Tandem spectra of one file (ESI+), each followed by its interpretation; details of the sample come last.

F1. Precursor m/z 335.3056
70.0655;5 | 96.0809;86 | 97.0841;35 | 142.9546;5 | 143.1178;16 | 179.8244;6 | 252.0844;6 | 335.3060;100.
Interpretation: Small ions: 143.1178 C7H15N2O+, 96.0809 C6H10N+, 70.0655 C4H8N+. It comes off at 4.2 min.

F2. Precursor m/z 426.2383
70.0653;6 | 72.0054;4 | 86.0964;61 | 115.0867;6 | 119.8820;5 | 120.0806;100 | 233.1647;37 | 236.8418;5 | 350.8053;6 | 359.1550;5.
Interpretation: Tentatively Leu-Phe-Phe, CC(C)CC(N)C(=O)NC(Cc1ccccc1)C(=O)NC(Cc1ccccc1)C(=O)O or a related isomer (C24H31N3O4, [M+H]+). It comes off at 3.7 min.
Possible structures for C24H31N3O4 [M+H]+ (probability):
  Phe-Leu-Phe, CC(C)CC(NC(=O)C(N)Cc1ccccc1)C(=O)NC(Cc1ccccc1)C(=O)O 25%
  Leu-Phe-Phe, CC(C)CC(N)C(=O)NC(Cc1ccccc1)C(=O)NC(Cc1ccccc1)C(=O)O 14%
  Phe-Phe-Leu, CC(C)CC(NC(=O)C(Cc1ccccc1)NC(=O)C(N)Cc1ccccc1)C(=O)O 4%
  Phe-Ile-Phe, CCC(C)C(NC(=O)C(N)Cc1ccccc1)C(=O)NC(Cc1ccccc1)C(=O)O 3%
  other 54%
Peak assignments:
  70.0653 C4H8N+
  86.0964 C5H12N+
  115.0867 C5H11N2O+
  120.0806 C8H10N+
  233.1647 C14H21N2O+

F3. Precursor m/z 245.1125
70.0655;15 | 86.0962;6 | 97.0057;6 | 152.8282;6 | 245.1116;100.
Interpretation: [M+Na]+ of C9H14N6O; best candidate, uncertain: CC(C)(C)C(N)c1nc(-c2ncn[nH]2)no1. It comes off at 4.3 min.
Possible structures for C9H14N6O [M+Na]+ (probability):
  CC(C)(C)C(N)c1nc(-c2ncn[nH]2)no1 69%
  other 31%
Peak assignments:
  70.0655 C4H8N+
  86.0962 C5H12N+
  245.1116 precursor

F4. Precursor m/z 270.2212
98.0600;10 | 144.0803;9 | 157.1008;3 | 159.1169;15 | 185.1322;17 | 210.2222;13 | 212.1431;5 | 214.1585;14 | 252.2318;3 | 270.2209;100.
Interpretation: Ion formula probably C19H28N+. It comes off at 4.9 min.
Peak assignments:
  144.0803 C10H10N+
  157.1008 C12H13+
  159.1169 C12H15+
  185.1322 C14H17+
  212.1431 C15H18N+
  214.1585 C15H20N+
  270.2209 precursor

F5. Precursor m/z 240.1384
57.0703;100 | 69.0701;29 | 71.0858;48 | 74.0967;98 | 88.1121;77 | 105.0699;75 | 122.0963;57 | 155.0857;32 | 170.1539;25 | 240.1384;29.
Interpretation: Ion C16H18NO+, likely [M+H]+ of C16H17NO; structure open. It comes off at 4.8 min.
Peak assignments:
  57.0703 C4H9+
  69.0701 C5H9+
  71.0858 C5H11+
  74.0967 C4H12N+
  105.0699 C8H9+
  122.0963 C8H12N+
  155.0857 C12H11+
  240.1384 precursor

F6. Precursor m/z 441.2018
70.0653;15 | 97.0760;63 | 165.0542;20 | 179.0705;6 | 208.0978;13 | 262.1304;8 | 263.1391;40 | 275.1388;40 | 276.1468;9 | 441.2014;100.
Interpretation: Ion formula probably C24H29N2O6+. It comes off at 4.6 min.
Peak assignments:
  70.0653 C4H8N+
  97.0760 C5H9N2+
  165.0542 C9H9O3+
  179.0705 C10H11O3+
  208.0978 C11H14NO3+
  262.1304 C14H18N2O3+•
  263.1391 C14H19N2O3+
  275.1388 C15H19N2O3+
  276.1468 C15H20N2O3+•
  441.2014 precursor

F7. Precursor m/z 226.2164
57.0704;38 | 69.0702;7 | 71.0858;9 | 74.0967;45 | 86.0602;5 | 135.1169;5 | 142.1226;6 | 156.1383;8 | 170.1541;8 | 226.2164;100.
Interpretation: Tentatively the lipid FA 10:1 amide of isobutylamine (C14H27NO, [M+H]+). It comes off at 4.5 min.
Peak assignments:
  57.0704 C4H9+
  69.0702 C5H9+
  71.0858 C5H11+
  74.0967 C4H12N+
  86.0602 C4H8NO+
  142.1226 C8H16NO+
  156.1383 C9H18NO+
  170.1541 C10H20NO+
  226.2164 precursor

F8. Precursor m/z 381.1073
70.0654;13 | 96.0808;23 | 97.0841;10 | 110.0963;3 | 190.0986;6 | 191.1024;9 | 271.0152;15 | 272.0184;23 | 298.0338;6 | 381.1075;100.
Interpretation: Small ions: 110.0963 C7H12N+, 96.0808 C6H10N+, 70.0654 C4H8N+. Commonly read as 70.0654 (proline immonium), though other structures fit. Formula candidates: C12H21N4O8S+ (81% of fragment height). It comes off at 4.1 min.

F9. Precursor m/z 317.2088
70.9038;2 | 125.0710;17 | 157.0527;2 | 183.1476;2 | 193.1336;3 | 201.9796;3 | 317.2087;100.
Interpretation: Composition C18H30NaO3+; not identified further. This ion alone may not settle the call. It comes off at 4.8 min.

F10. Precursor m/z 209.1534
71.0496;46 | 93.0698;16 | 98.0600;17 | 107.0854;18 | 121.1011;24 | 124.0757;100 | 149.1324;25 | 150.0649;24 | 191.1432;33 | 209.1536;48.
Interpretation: Composition C13H21O2+; not identified further. It comes off at 4.9 min.
Possible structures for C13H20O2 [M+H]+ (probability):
  CC(=O)C=CC12OC1(C)CCCC2(C)C 32%
  CC(=O)C=CC1C(C)(C)CCC2OC21C 7%
  other 61%
Peak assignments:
  71.0496 C4H7O+
  93.0698 C7H9+
  107.0854 C8H11+
  121.1011 C9H13+
  149.1324 C11H17+
  191.1432 C13H19O+
  209.1536 precursor

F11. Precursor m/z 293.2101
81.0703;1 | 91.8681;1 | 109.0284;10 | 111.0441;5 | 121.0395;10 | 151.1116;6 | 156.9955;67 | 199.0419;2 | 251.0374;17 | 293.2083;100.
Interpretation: Small ions: 151.1116 C10H15O+, 111.0441 C6H7O2+, 109.0284 C6H5O2+. It comes off at 5.1 min.

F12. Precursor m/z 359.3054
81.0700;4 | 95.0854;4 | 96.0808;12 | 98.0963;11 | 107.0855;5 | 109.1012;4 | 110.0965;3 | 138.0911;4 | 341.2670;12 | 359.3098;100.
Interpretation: Small ions: 110.0965 C7H12N+, 109.1012 C8H13+, 107.0855 C8H11+, 98.0963 C6H12N+, 96.0808 C6H10N+, 95.0854 C7H11+, 81.0700 C6H9+. It comes off at 4.4 min.

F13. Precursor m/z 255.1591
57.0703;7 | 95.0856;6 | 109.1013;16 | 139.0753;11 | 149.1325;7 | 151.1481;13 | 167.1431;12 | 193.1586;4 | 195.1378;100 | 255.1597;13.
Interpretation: Ion C14H23O4+, likely [M+H]+ of C14H22O4; structure open. It comes off at 4.8 min.
Peak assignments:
  57.0703 C4H9+
  95.0856 C7H11+
  109.1013 C8H13+
  139.0753 C8H11O2+
  149.1325 C11H17+
  151.1481 C11H19+
  167.1431 C11H19O+
  193.1586 C13H21O+
  195.1378 C12H19O2+
  255.1597 precursor

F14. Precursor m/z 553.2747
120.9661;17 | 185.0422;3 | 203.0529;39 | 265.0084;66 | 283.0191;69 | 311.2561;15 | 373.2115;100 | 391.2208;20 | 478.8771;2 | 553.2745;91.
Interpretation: Losses from the precursor: C6H10O5 to 391.2208, C6H12O6 to 373.2115. It comes off at 5.3 min.

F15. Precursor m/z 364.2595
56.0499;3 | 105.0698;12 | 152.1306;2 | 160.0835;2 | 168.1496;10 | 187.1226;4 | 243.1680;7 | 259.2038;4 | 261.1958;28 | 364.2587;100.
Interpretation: Formula candidates: C20H34N3O3+ (84% of fragment height). If right, neutral C20H33N3O3, [M+H]+. Under C20H34N3O3+: main product ions: 261.1958 C16H25N2O+, 187.1226 C12H15N2+, 168.1496 C9H18N3+, 105.0698 C8H9+, 56.0499 C3H6N+. It comes off at 4.1 min.

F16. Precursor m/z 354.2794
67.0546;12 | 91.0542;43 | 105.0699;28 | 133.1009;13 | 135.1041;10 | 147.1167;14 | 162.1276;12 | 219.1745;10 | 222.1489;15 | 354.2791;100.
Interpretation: Ion formula probably C24H36NO+. It comes off at 4.7 min.
Peak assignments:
  67.0546 C5H7+
  91.0542 C7H7+
  105.0699 C8H9+
  133.1009 C10H13+
  135.1041 C9H13N+•
  147.1167 C11H15+
  162.1276 C11H16N+
  219.1745 C15H23O+
  354.2791 precursor

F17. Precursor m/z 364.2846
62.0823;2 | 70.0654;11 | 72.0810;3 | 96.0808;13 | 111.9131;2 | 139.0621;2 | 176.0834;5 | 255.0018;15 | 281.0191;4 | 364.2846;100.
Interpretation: Small ions: 96.0808 C6H10N+, 72.0810 C4H10N+, 70.0654 C4H8N+. Commonly read as 70.0654 (proline immonium), though other structures fit. It comes off at 3.9 min.

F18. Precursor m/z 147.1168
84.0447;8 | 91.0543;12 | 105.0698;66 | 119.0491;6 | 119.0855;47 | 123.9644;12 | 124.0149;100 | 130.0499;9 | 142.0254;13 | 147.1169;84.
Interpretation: Composition C11H15+; not identified further. A better scan would help confirm this. It comes off at 3.9 min.

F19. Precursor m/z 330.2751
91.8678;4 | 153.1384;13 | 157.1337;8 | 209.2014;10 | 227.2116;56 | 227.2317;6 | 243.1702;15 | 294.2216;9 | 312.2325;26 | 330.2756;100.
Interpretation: Small ions: 157.1337 C8H17N2O+, 153.1384 C9H17N2+. It comes off at 4.0 min.

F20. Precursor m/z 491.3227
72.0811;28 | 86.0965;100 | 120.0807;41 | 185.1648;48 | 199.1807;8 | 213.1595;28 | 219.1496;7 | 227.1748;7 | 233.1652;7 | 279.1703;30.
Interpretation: Tentatively CC(C)CC(N)C(=O)NC(CC(C)C)C(=O)NC(C(=O)NC(Cc1ccccc1)C(=O)O)C(C)C or a related isomer (C26H42N4O5, [M+H]+). It comes off at 3.7 min.
Peak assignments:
  72.0811 C4H10N+
  86.0965 C5H12N+
  120.0807 C8H10N+
  185.1648 C10H21N2O+
  199.1807 C11H23N2O+
  213.1595 C11H21N2O2+
  219.1496 C13H19N2O+
  227.1748 C12H23N2O2+
  233.1652 C14H21N2O+
  279.1703 C15H23N2O3+

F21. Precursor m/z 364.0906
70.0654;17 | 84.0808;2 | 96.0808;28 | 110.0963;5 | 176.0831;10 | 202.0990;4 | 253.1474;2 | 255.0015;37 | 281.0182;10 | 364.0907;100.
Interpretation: Formula candidates: C12H19N3O8P+ (82% of fragment height); C18H23BrNO2+ (92% of fragment height); C17H15N3NaO5+ (82% of fragment height). If right, neutral C12H18N3O8P, [M+H]+. Under C12H19N3O8P+: assigned ions: 281.0182 C7H10N2O8P+, 255.0015 C5H8N2O8P+, 110.0963 C7H12N+, 96.0808 C6H10N+, 84.0808 C5H10N+, 70.0654 C4H8N+. It comes off at 3.8 min.

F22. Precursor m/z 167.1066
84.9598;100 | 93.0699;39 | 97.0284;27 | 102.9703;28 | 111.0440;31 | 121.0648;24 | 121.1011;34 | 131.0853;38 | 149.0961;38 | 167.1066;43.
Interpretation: Composition C10H15O2+; not identified further. It comes off at 4.4 min.
Peak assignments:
  93.0699 C7H9+
  97.0284 C5H5O2+
  111.0440 C6H7O2+
  121.0648 C8H9O+
  121.1011 C9H13+
  131.0853 C10H11+
  149.0961 C10H13O+
  167.1066 precursor

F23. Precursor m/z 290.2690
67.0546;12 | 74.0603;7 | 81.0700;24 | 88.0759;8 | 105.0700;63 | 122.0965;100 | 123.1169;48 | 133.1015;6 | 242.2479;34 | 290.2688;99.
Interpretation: Ion formula probably C16H36NO3+. It comes off at 5.2 min.
Possible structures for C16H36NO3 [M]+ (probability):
  CCCCCCCCCCCC[N+](CO)(CO)CCO (in silico) 11%
  dodecyl-hydroxy-bis(2-hydroxyethyl)azanium, CCCCCCCCCCCC[N+](O)(CCO)CCO 3%
  other 86%
Peak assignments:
  67.0546 C5H7+
  74.0603 C3H8NO+
  81.0700 C6H9+
  88.0759 C4H10NO+
  105.0700 C8H9+
  122.0965 C8H12N+
  123.1169 C9H15+
  133.1015 C10H13+
  242.2479 C15H32NO+
  290.2688 precursor

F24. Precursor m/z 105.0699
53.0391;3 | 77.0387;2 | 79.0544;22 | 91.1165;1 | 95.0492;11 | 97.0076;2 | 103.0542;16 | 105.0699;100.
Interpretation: Composition C8H9+; not identified further. It comes off at 4.9 min.

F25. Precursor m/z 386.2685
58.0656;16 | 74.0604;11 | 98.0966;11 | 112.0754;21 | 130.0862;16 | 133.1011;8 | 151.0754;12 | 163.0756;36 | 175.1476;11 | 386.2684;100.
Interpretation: Ion formula probably C24H36NO3+. It comes off at 4.8 min.
Peak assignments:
  58.0656 C3H8N+
  74.0604 C3H8NO+
  98.0966 C6H12N+
  112.0754 C6H10NO+
  130.0862 C6H12NO2+
  133.1011 C10H13+
  151.0754 C9H11O2+
  163.0756 C10H11O2+
  175.1476 C13H19+
  386.2684 precursor

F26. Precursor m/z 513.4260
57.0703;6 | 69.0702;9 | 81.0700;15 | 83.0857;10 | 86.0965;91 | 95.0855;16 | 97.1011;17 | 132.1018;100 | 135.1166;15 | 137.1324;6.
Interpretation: Ion C29H57N2O5+, likely [M+H]+ of C29H56N2O5; structure open. It comes off at 5.0 min.
Peak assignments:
  57.0703 C4H9+
  69.0702 C5H9+
  81.0700 C6H9+
  83.0857 C6H11+
  86.0965 C5H12N+
  95.0855 C7H11+
  97.1011 C7H13+
  132.1018 C6H14NO2+
  135.1166 C10H15+
  137.1324 C10H17+

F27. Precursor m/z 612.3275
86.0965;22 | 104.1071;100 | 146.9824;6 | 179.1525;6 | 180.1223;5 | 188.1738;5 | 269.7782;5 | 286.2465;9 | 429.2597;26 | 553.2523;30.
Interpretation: Ion C29H52NNaO9P+, likely [M+Na]+ of C29H52NO9P; structure open. It comes off at 5.1 min.
Peak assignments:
  86.0965 C5H12N+
  104.1071 C5H14NO+
  146.9824 C2H5NaO4P+
  180.1223 C7H18NO4+
  553.2523 C26H43NaO9P+

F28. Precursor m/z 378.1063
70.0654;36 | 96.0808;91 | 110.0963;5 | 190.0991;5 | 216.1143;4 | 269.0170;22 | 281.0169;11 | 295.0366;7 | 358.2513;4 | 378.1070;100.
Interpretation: Formula candidates: C13H21N3O8P+ (81% of fragment height); C18H17N3NaO5+ (81% of fragment height). If right, neutral C13H20N3O8P, [M+H]+. Under C13H21N3O8P+: assigned ions: 281.0169 C7H10N2O8P+, 269.0170 C6H10N2O8P+, 110.0963 C7H12N+, 96.0808 C6H10N+, 70.0654 C4H8N+. It comes off at 3.9 min.

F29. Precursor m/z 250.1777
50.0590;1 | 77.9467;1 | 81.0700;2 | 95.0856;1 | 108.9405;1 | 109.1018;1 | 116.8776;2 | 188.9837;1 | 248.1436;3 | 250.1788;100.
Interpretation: Composition C13H25NNaO2+; not identified further. This ion alone may not settle the call. It comes off at 4.7 min.

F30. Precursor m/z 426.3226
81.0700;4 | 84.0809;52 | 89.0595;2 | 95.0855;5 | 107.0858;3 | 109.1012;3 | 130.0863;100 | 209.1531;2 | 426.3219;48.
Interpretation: Ion formula probably C24H44NO5+. Likely class: Carboxylic acids and derivatives. It comes off at 5.1 min.
Peak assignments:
  84.0809 C5H10N+
  95.0855 C7H11+
  130.0863 C6H12NO2+
  426.3219 precursor

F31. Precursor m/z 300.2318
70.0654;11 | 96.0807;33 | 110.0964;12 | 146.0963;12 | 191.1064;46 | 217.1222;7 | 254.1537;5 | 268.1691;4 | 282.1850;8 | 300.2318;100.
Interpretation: Small ions: 146.0963 C10H12N+, 110.0964 C7H12N+, 96.0807 C6H10N+, 70.0654 C4H8N+. Commonly read as 70.0654 (proline immonium), though other structures fit. It comes off at 4.0 min.

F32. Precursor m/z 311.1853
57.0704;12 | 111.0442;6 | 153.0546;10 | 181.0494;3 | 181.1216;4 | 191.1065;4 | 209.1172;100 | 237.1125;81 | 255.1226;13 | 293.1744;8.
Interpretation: Ion C17H27O5+, likely [M+H]+ of C17H26O5; structure open. It comes off at 5.2 min.
Peak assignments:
  57.0704 C4H9+
  111.0442 C6H7O2+
  153.0546 C8H9O3+
  209.1172 C12H17O3+
  237.1125 C13H17O4+
  255.1226 C13H19O5+
  293.1744 C17H25O4+

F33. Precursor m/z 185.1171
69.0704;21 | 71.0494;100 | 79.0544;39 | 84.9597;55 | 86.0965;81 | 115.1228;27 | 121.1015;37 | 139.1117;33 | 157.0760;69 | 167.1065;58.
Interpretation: Losses from the precursor: H2O to 167.1065, CH2O2 to 139.1117, CH2O2 + H2O to 121.1015. Small ions: 139.1117 C9H15O+, 121.1015 C9H13+, 115.1228 C6H15N2+, 79.0544 C6H7+, 71.0494 C4H7O+, 69.0704 C5H9+. It comes off at 3.7 min.

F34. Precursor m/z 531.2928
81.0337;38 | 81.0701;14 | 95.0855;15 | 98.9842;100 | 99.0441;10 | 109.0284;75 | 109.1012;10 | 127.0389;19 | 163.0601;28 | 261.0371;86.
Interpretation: Small ions: 127.0389 C6H7O3+, 109.1012 C8H13+, 109.0284 C6H5O2+, 99.0441 C5H7O2+, 95.0855 C7H11+, 81.0701 C6H9+, 81.0337 C5H5O+. Formula candidates: C28H44NaO8+ (100% of fragment height). It comes off at 5.3 min.

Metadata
Source given for the study: environmental samples
MS platform: Q Exactive
Run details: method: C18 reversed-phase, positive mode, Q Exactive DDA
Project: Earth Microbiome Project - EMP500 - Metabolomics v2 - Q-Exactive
